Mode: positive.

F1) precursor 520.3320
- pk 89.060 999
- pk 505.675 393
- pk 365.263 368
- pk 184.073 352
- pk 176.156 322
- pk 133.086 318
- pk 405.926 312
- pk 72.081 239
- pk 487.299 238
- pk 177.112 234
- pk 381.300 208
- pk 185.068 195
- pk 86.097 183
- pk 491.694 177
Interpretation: Low-mass fragments fit 133.086 C6H13O3+, 89.060 C4H9O2+, 86.097 C5H12N+, 72.081 C4H10N+. Formula: undetermined. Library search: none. tR 2.3 min.

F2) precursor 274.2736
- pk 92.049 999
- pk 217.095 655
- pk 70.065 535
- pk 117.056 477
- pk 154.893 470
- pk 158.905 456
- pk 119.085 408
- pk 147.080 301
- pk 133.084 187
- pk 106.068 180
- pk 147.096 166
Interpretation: Ion formula probably C16H36NO2+. tR 2.4 min.

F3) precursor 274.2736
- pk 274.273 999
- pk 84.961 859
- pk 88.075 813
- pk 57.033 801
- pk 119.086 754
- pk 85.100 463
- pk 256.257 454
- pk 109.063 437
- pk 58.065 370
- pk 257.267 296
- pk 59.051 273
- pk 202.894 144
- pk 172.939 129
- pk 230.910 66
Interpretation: Ion formula C16H36NO2+; adduct and structure open. This scan alone may not settle the call. tR 2.3 min.

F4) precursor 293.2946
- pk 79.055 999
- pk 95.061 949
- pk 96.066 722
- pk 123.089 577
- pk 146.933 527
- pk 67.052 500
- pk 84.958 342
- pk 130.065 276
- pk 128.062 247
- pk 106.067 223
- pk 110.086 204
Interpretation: Low-mass fragments fit 79.055 C6H7+. Formula: undetermined. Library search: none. tR 2.4 min.

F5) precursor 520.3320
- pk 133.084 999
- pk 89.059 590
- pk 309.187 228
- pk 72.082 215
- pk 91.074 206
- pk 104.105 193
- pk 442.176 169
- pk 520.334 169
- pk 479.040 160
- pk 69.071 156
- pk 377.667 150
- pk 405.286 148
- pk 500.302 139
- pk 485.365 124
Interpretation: Ion formula probably C22H50NO12+. tR 2.3 min.

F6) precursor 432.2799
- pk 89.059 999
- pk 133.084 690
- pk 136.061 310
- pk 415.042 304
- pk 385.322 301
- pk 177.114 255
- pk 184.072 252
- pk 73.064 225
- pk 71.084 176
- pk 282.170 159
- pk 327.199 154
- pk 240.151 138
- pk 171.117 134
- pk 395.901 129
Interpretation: Ion formula C18H42NO10+; adduct and structure open. This scan alone may not settle the call. tR 2.4 min.

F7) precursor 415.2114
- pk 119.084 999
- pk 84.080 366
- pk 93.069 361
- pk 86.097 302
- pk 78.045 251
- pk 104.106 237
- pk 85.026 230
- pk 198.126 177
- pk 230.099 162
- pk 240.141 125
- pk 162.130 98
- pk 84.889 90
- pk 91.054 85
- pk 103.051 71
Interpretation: Low-mass fragments fit 93.069 C7H9+, 91.054 C7H7+, 86.097 C5H12N+. Formula: undetermined. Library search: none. tR 2.3 min.

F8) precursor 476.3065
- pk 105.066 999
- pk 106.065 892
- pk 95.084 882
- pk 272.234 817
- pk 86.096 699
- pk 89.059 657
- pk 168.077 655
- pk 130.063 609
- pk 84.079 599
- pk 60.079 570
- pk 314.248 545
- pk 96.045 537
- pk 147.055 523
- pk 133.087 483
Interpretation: Low-mass fragments fit 106.065 C7H8N+, 89.059 C4H9O2+, 86.096 C5H12N+. Formula: undetermined. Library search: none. tR 2.3 min.

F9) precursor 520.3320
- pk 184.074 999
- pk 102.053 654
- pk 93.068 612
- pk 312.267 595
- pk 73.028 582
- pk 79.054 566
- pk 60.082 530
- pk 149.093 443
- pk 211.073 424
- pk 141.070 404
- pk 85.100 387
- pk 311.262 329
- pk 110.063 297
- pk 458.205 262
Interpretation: Low-mass fragments fit 141.070 C11H9+, 79.054 C6H7+, 73.028 C3H5O2+. Formula: undetermined. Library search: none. tR 2.3 min.

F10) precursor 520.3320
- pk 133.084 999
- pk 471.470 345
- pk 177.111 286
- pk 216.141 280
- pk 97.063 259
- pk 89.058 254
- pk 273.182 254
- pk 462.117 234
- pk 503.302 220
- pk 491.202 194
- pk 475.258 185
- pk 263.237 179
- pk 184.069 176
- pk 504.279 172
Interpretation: Ion formula C22H50NO12+; adduct and structure open. This scan alone may not settle the call. Some main peaks are unassigned, so the spectrum may be mixed. tR 2.4 min.

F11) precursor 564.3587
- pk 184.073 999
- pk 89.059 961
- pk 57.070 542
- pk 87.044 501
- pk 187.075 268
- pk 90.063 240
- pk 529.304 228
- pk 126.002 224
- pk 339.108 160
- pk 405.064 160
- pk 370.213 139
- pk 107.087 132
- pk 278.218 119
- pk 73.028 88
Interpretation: Low-mass fragments fit 89.059 C4H9O2+, 87.044 C4H7O2+, 73.028 C3H5O2+, 57.070 C4H9+. Formula: undetermined. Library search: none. tR 2.4 min.

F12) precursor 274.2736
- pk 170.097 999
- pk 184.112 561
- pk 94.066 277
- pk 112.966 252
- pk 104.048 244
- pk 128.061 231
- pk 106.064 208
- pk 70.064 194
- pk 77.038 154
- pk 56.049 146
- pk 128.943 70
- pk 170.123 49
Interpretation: Ion formula probably C16H36NO2+. Some main peaks are unassigned, so the spectrum may be mixed. tR 2.3 min.

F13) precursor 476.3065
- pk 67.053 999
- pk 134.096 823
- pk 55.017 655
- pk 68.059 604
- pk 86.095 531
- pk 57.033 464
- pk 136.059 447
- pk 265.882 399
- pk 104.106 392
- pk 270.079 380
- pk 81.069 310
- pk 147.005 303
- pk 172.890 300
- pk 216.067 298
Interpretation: Ion formula probably C20H46NO11+. This scan alone may not settle the call. tR 2.4 min.

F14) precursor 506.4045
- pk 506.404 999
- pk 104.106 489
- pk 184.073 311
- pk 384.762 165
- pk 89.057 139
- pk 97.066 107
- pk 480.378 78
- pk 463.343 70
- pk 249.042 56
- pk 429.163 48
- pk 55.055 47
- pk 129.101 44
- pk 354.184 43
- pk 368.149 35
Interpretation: Low-mass fragments fit 55.055 C4H7+. Formula: undetermined. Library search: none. tR 2.3 min.

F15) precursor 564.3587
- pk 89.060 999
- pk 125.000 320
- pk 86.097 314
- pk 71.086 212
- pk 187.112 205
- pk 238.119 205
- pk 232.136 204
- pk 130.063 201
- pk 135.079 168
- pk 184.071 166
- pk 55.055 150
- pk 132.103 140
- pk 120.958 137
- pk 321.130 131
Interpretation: Ion formula C24H54NO13+; adduct and structure open. This scan alone may not settle the call. tR 2.4 min.
Fragment ions: 55.055: C4H7+; 71.086: C5H11+; 89.060: C4H9O2+; 135.079: C9H11O+; 187.112: C13H15O+; 238.119: C13H18O4+•

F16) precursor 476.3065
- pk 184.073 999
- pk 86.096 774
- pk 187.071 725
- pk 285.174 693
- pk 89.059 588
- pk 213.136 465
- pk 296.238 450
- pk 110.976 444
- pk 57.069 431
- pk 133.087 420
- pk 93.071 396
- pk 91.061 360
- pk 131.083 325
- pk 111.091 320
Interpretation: Low-mass fragments fit 111.091 C6H11N2+, 89.059 C4H9O2+, 86.096 C5H12N+. Formula: undetermined. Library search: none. tR 2.3 min.

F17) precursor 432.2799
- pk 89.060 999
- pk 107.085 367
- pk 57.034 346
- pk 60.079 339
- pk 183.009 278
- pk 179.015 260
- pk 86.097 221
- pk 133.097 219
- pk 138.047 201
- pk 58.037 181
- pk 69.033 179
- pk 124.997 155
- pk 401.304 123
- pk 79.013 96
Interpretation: Ion formula probably C18H42NO10+. This scan alone may not settle the call. tR 2.4 min.
Fragment ions: 57.034: C3H5O+; 69.033: C4H5O+; 89.060: C4H9O2+; 107.085: C8H11+; 138.047: C11H6+•

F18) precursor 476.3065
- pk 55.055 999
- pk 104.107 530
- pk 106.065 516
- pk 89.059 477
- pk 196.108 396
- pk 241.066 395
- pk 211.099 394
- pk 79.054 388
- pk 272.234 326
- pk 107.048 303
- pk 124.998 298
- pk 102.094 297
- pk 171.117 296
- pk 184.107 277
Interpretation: Ion formula probably C20H46NO11+. This scan alone may not settle the call. tR 2.3 min.
Fragment ions: 55.055: C4H7+; 79.054: C6H7+; 89.059: C4H9O2+; 171.117: C13H15+; 196.108: C11H16O3+•; 211.099: C14H13NO+•

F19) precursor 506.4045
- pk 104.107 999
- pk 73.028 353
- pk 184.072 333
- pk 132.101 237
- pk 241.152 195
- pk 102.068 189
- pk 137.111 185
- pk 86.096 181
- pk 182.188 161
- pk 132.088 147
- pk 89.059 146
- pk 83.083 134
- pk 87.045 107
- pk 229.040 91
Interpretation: Low-mass fragments fit 104.107 C5H14NO+, 89.059 C4H9O2+, 86.096 C5H12N+, 73.028 C3H5O2+. Formula: undetermined. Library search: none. tR 2.3 min.

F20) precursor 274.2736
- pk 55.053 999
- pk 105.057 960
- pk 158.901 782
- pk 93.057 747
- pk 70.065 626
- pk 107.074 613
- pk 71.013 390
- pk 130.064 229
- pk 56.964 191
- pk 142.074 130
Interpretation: Ion formula C16H36NO2+; adduct and structure open. This scan alone may not settle the call. tR 2.4 min.

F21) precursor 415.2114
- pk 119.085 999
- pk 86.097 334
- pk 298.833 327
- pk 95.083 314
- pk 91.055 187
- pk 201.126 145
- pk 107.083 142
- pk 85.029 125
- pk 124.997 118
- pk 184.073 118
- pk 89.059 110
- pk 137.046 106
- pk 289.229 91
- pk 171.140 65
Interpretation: Low-mass fragments fit 119.085 C9H11+, 89.059 C4H9O2+, 86.097 C5H12N+, 85.029 C4H5O2+. Formula: undetermined. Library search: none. tR 2.3 min.

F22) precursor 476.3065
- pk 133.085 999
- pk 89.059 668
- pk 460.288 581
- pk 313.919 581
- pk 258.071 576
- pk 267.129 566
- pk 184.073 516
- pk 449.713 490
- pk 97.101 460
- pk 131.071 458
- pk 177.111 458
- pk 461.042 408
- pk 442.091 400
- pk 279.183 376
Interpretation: Low-mass fragments fit 97.101 C7H13+, 89.059 C4H9O2+. Formula: undetermined. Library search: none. tR 2.3 min.

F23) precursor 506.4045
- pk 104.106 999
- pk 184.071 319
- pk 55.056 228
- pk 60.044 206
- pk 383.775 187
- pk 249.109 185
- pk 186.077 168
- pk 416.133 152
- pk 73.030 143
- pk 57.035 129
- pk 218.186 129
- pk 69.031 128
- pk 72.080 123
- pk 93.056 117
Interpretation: Low-mass fragments fit 104.106 C5H14NO+, 60.044 C2H6NO+. Formula: undetermined. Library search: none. tR 2.3 min.

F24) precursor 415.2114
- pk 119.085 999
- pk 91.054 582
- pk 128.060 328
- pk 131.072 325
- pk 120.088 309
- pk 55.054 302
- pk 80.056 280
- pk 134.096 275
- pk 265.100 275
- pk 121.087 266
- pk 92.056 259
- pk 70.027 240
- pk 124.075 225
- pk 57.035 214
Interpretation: Ion formula probably C24H31O6+. tR 2.3 min.

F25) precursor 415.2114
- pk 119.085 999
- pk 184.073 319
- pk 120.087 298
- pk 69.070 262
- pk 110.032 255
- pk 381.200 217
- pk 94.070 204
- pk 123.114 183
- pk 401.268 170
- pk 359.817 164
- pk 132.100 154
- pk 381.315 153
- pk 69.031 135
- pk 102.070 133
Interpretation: Low-mass fragments fit 119.085 C9H11+, 69.070 C5H9+. Formula: undetermined. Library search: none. tR 2.3 min.

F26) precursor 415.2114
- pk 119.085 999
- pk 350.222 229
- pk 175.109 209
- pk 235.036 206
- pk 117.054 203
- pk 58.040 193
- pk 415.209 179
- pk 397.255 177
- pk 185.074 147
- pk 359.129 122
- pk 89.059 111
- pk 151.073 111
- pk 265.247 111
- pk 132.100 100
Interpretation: Ion formula C24H31O6+; adduct and structure open. This scan alone may not settle the call. tR 2.3 min.
Fragment ions: 117.054: C5H9O3+; 119.085: C9H11+; 415.209: C24H31O6+ (precursor)

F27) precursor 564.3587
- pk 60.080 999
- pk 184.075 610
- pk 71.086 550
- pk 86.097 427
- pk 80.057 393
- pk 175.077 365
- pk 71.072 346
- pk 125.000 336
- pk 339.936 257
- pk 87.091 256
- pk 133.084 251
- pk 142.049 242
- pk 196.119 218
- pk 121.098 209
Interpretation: Low-mass fragments fit 142.049 C6H8NO3+, 87.091 C4H11N2+, 86.097 C5H12N+, 71.086 C5H11+, 60.080 C3H10N+. Formula: undetermined. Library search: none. tR 2.4 min.

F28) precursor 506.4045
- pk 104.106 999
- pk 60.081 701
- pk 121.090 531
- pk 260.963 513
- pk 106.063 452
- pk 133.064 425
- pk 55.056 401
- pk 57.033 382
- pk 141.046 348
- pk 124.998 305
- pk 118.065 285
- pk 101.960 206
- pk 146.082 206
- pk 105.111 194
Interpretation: Low-mass fragments fit 146.082 C6H12NO3+, 118.065 C8H8N+, 60.081 C3H10N+, 57.033 C3H5O+. Formula: undetermined. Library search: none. tR 2.3 min.

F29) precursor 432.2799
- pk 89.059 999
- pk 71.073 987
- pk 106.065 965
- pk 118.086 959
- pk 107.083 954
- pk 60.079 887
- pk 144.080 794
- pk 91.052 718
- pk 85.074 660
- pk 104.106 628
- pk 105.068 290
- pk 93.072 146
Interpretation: Ion formula probably C18H42NO10+. This scan alone may not settle the call. tR 2.4 min.
Fragment ions: 89.059: C4H9O2+

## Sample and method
Source: Tunicata
MS platform: 6545 Q-TOF LC/MS
Preparation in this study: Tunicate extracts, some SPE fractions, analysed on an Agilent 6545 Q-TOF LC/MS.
Method: Agilent 6545 Q-TOF LC/MS
Material: tunicate
Project: South African Tunicate 2018 collection in Algoa Bay
